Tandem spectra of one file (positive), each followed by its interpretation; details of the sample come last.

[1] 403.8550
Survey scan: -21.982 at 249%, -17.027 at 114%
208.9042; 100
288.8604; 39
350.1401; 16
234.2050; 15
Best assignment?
Likely inorganic or metal-containing ion. A better scan would help confirm this. Retention 12.6 min. Energy setting: 35.

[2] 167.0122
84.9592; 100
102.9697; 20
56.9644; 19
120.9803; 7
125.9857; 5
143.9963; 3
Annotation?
Likely inorganic or metal-containing ion. Retention 12.6 min. Energy setting: 35.

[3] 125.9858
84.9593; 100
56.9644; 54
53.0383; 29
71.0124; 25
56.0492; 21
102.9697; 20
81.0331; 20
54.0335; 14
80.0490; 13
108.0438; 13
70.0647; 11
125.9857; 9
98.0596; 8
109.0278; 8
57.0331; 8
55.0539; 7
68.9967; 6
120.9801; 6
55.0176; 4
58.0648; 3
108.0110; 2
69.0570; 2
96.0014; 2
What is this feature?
Not annotated. The spectrum may be mixed. Retention 12.6 min. Energy setting: 35.

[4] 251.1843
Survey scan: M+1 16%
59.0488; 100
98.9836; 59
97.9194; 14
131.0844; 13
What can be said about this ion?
Tentatively Tetrapropylene glycol, CC(O)COC(C)COC(C)COC(C)CO (C12H26O5, [M+H]+). A better scan would help confirm this. Retention 12.6 min. Energy setting: 35.
Structure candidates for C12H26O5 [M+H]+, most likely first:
  Tetrapropylene glycol, CC(O)COC(C)COC(C)COC(C)CO 0.50
  CC(O)COC(C)COCC(C)OCC(C)O 0.07
  not listed 0.43
Peak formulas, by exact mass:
  59.0488 = C3H7O+
  131.0844 = C10H11+

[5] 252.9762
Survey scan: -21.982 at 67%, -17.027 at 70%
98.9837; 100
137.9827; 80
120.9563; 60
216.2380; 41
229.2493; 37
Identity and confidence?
Likely inorganic or metal-containing ion. Retention 12.6 min. Energy setting: 35.

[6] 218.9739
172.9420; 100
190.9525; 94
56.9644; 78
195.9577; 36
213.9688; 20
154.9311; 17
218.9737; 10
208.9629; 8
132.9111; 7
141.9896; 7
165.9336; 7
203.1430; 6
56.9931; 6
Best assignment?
Likely inorganic or metal-containing ion. Retention 12.6 min. Energy setting: 35.

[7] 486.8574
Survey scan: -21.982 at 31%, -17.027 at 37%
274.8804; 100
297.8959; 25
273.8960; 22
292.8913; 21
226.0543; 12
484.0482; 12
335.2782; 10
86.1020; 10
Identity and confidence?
Likely inorganic or metal-containing ion. Retention 12.6 min. Energy setting: 35.

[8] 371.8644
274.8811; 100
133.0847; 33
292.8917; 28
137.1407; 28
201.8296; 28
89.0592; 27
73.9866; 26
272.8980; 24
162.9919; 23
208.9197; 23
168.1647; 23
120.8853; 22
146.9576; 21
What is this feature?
Likely inorganic or metal-containing ion. Retention 12.6 min. Energy setting: 35.

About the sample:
Organism: Homo sapiens
Instrument: Obitrap ID-X Tribrid
Clinical group: deceased body donor
Material: tibial bone
Method: HILIC, positive ESI, metabolomics
Decomposition stage: Fresh
Time: 2-10 days (fresh, pre-placement)
Title: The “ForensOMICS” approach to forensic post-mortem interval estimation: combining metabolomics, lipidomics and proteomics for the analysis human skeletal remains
